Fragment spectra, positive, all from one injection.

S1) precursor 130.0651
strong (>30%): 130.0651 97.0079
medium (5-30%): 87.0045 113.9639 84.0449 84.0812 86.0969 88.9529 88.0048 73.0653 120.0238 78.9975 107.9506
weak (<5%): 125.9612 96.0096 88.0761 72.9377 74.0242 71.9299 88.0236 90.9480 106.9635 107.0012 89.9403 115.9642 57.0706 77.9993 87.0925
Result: The ion is C9H8N+. May be an in-source fragment. Much of the strong signal is not assigned to this ion. It comes off at 3.0 min.

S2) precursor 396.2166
strong (>30%): 396.2162 [C24H30NO4+ (precursor)] 91.0547 [C7H7+]
medium (5-30%): 378.2057 [C24H28NO3+] 192.1099 92.0579 286.1436 [C17H20NO3+] 191.1068 [C12H15O2+] 220.0345 303.8195 176.9229 80.9483 280.8651 379.2085 100.8892 64.0011
Result: C24H30NO4+; most likely C24H29NO4 as [M+H]+. No structure assigned. Estimated probability 0.74. It comes off at 3.0 min.

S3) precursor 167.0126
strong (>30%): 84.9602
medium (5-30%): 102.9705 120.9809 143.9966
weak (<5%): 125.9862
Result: Reads as inorganic or metal-containing ion. Estimated probability 0.80. It comes off at 3.0 min.

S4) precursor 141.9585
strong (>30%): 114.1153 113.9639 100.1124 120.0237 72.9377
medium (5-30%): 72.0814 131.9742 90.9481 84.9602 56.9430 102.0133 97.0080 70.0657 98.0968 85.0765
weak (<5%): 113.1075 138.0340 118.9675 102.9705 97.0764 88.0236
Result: Reads as inorganic or metal-containing ion. Estimated probability 0.80. It comes off at 2.9 min.

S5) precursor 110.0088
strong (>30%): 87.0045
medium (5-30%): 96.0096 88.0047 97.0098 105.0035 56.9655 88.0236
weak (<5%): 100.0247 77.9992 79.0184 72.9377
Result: Reads as magnesium adduct ion (MgC3H4NO2+). Estimated probability 0.94. It comes off at 3.0 min.

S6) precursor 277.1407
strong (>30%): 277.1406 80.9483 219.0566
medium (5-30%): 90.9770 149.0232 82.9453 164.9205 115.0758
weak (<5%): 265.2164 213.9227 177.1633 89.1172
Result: The ion is C14H22NaO4+. This ion alone may not settle the call. Much of the strong signal is not assigned to this ion. It comes off at 3.0 min.

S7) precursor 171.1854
strong (>30%): 100.1124 [C6H14N+]
medium (5-30%): 142.1463 148.9768 89.0713 128.1433 [C8H18N+] 171.1852 [C10H23N2+ (precursor)] 130.9663 101.1158 113.1074 [C6H13N2+] 72.0450 72.0813 [C4H10N+]
weak (<5%): 88.9530 130.0078 149.9402 107.9506
Result: C10H23N2+; most likely C10H22N2 as [M+H]+. No structure assigned. Estimated probability 0.89. It comes off at 3.0 min.
Structure candidates for C10H22N2 [M+H]+, most likely first: N,N,N',N'-tetraethylethene-1,2-diamine, CCN(C=CN(CC)CC)CC (0.17) | something else (0.83)

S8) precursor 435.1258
strong (>30%): 435.1257 [C19H24NaO10+ (precursor)]
medium (5-30%): 259.0937 [C13H16NaO4+] 119.0104 [C5H4NaO2+] 149.0232 [C8H5O3+] 90.9771 164.9202 417.1158 [C19H22NaO9+] 96.9221 220.9342 288.9211 355.1166
weak (<5%): 128.9534 278.7850 375.0818 389.1212 [C18H22NaO8+] 236.7483 71.0861 [C5H11+] 134.8513 91.9866
Result: C19H24NaO10+; most likely C19H24O10 as [M+Na]+. No structure assigned. Estimated probability 0.74. It comes off at 3.0 min.

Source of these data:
Sample origin: Homo sapiens
Mass spectrometer: Q Exactive
Study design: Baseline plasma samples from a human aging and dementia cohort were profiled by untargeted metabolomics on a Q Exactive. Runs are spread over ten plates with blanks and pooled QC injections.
Run details: material: blood plasma
Title: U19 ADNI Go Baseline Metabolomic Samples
